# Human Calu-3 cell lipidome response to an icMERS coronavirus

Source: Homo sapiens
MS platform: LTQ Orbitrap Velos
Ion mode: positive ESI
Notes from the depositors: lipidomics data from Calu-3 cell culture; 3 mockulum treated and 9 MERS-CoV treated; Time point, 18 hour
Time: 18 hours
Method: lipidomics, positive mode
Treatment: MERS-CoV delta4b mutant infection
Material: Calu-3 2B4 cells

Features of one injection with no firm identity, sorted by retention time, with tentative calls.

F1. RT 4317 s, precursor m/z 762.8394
268.3004 (1), 296.3317 (1, C20H42N+), 478.5352 (1), 492.5514 (1, C34H70N+), 506.5667 (16, C35H72N+), 507.5696 (5), 510.5619 (1, C34H72NO+), 520.5821 (1), 534.5979 (8, C37H76N+), 535.6015 (3), 538.5932 (1, C36H76NO+), 744.8342 (6, C52H106N+ loss of H2O), 745.8374 (3), 762.8439 (100, C52H108NO+ (precursor))
Assignment: Tentatively hexadecyl-hydroxy-dioctadecylazanium, CCCCCCCCCCCCCCCCCC[N+](O)(CCCCCCCCCCCCCCCC)CCCCCCCCCCCCCCCCCC or a related isomer (C52H108NO, [M]+). (p = 0.69).
Structure candidates for C52H108NO [M]+, most likely first: hexadecyl-hydroxy-dioctadecylazanium, CCCCCCCCCCCCCCCCCC[N+](O)(CCCCCCCCCCCCCCCC)CCCCCCCCCCCCCCCCCC: 69% | not listed: 31%

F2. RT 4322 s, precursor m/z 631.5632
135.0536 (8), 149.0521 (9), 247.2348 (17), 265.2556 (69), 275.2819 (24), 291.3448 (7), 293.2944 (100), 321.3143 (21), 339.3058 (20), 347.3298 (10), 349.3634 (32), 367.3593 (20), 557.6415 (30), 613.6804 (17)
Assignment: Tentative composition C41H75O4+. A better scan would help confirm this. Much of the strong signal is not assigned to this ion.

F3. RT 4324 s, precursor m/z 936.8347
311.2691 (4), 591.6820 (100, C42H87+), 609.6238 (3), 625.6331 (13), 626.6273 (6), 627.6487 (3), 637.6246 (9), 649.5934 (3), 651.6533 (21), 652.6654 (3), 653.6729 (26), 654.6619 (10), 679.6837 (11), 919.9313 (38)
Assignment: Tentative composition C61H110NO5+. A better scan would help confirm this. (p = 0.69)

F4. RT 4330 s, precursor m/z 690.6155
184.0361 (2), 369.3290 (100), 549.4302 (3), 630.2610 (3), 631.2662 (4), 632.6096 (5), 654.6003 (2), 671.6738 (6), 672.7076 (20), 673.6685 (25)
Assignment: Tentative composition C47H80NO2+. A better scan would help confirm this. Much of the strong signal is not assigned to this ion.

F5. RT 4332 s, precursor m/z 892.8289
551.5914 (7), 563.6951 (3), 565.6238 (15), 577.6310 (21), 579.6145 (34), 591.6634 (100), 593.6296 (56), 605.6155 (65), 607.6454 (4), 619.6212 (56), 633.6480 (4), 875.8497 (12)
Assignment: Tentative composition C56H110NO6+.

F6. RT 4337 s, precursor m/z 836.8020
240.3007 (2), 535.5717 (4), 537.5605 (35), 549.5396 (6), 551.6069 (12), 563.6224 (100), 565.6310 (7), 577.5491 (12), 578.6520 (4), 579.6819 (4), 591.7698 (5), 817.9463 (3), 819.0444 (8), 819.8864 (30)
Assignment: Tentative composition C53H106NO5+. A better scan would help confirm this.

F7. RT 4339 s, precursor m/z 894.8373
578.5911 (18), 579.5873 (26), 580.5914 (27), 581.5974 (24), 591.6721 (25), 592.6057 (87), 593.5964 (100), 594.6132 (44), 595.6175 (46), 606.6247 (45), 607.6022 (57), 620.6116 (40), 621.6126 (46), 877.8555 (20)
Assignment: Tentative composition C56H110NO6+. What was isolated is the M+2 isotope of that ion.

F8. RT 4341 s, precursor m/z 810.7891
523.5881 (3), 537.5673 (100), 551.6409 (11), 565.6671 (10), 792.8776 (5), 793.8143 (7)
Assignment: Tentative composition C51H104NO5+.
